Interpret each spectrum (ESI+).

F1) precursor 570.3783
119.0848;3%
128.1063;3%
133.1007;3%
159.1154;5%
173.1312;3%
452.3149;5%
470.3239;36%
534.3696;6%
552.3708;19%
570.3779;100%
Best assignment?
Ion formula probably C34H52NO6+. (p = 0.79). tR 384 s.

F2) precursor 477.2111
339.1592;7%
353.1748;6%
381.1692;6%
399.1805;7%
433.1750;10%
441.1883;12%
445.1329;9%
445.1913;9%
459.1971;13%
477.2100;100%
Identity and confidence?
Ion formula C25H33O9+; adduct and structure open. tR 399 s.

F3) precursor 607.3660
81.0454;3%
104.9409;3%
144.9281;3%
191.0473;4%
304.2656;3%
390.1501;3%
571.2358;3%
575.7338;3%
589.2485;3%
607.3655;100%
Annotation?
Ion formula C28H56NaO12+; adduct and structure open. This ion alone may not settle the call. tR 456 s.

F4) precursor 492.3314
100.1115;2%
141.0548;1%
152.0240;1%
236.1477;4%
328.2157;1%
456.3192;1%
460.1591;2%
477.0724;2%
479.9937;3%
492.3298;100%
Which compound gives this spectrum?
Ion formula probably C28H46NO6+. tR 494 s.

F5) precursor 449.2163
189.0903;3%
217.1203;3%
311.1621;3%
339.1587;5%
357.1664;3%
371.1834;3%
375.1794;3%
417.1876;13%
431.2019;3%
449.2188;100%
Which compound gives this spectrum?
Precursor loses CH4O to 417.1876. tR 495 s.

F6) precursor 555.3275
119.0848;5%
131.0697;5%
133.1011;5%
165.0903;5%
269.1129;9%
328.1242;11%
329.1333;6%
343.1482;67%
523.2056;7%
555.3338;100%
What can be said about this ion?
Small ions: 165.0903 C10H13O2+, 131.0697 C6H11O3+, 119.0848 C9H11+. tR 505 s.

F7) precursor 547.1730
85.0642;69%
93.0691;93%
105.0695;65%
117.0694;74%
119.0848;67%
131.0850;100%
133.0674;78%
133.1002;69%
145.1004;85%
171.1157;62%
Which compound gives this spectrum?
Small ions: 145.1004 C11H13+, 133.1002 C10H13+, 131.0850 C10H11+, 117.0694 C9H9+, 93.0691 C7H9+. tR 507 s.

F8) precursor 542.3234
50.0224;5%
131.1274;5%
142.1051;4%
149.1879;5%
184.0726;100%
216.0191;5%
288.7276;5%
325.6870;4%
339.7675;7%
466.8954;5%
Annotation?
Probably LPC 20:5, C28H48NO7P, as [M+H]+. (p = 0.77). tR 520 s.

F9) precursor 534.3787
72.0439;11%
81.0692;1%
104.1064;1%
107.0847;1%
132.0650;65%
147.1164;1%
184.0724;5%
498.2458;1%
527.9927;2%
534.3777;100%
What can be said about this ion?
Ion formula probably C31H52NO6+. (p = 0.71). tR 537 s.

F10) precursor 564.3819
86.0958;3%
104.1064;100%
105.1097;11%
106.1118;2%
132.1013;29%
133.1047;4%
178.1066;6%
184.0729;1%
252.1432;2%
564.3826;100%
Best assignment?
Small ions: 132.1013 C6H14NO2+, 104.1064 C5H14NO+. Often a marker: 104.1064 (choline); isomers are possible. tR 538 s.

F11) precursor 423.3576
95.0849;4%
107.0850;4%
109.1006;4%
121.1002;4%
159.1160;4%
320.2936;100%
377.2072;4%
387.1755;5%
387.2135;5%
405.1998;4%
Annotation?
Ion C25H47N2O3+, likely [M+H]+ of C25H46N2O3; structure open. Class: Carboxylic acids and derivatives. (p = 0.79). tR 539 s.
Structure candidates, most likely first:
0.21 CCCCCC=CCC=CCCCCCCCC(=O)NCCC[N+](C)(C)CC(=O)[O-] as [M+H]+
0.11 CCCCCCC(O)CC=CCCCCCCCC(=O)NCCC[N+](C)(C)CC(=O)[O-] as [M+H-H2O]+
0.68 none of these

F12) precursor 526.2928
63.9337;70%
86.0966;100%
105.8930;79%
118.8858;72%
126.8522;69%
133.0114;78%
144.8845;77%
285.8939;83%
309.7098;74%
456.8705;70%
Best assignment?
Ion formula C27H45NO7P+; adduct and structure open. A better scan would help confirm this. tR 540 s.

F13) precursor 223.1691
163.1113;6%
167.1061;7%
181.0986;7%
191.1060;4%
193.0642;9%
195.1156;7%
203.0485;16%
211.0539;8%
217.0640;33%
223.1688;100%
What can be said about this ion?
Ion C14H23O2+, likely [M+H]+ of C14H22O2; structure open. tR 578 s.

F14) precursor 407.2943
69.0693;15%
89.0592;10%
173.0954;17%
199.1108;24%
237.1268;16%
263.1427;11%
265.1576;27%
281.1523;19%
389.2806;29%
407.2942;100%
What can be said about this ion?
Ion formula C28H39O2+; adduct and structure open. (p = 0.97). tR 635 s.

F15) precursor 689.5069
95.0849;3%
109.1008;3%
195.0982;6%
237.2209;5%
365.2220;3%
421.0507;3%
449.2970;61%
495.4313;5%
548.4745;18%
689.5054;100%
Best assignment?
Ion C38H70N2NaO7+, likely [M+Na]+ of C38H70N2O7; structure open. A better scan would help confirm this. (p = 0.90). tR 760 s.
Structure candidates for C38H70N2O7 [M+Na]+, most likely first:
0.30 COC(=O)C(CO)NC(=O)CNC(=O)CC(CCCCCCCCCCCC(C)C)OC(=O)CCC=CCCCCCCCC(C)C
0.09 CCCCCC=CCCCCCCCC(=O)OC(CCCCCCCCC)CCCCCCCC(=O)NCC(=O)NC(CO)C(=O)O
0.03 CC(C)CCCCCCCC=CCCC(=O)OC(CCCCCCCCCCCC(C)C)CC(=O)NCCC(=O)NC(CO)C(=O)O (in silico)
0.58 none of these

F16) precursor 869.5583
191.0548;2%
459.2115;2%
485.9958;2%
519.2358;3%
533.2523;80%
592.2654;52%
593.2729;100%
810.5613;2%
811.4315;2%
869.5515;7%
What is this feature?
Ion formula probably C55H73N4O5+. (p = 0.51). tR 772 s.
Structure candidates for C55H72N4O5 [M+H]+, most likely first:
0.13 C=Cc1c(C)c2cc3nc(c4c5[nH]c(cc6nc(cc1[nH]2)C(C)=C6CC)c(C)c5C(=O)C4C(=O)OC)C(CCC(=O)OCC=C(C)CCC=C(C)CCCC(C)CCCC(C)C)C3C (in silico)
0.87 none of these

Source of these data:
Source given for the study: environmental samples
Instrument: LTQ Orbitrap Elite
Method: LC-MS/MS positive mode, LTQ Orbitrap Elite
Setting: surf zone
Material: seawater or river water
Latitude and longitude as deposited: 32.58 N, 117.13 W
Site: Imperial Beach
Extract: PPL solid-phase extraction
Project: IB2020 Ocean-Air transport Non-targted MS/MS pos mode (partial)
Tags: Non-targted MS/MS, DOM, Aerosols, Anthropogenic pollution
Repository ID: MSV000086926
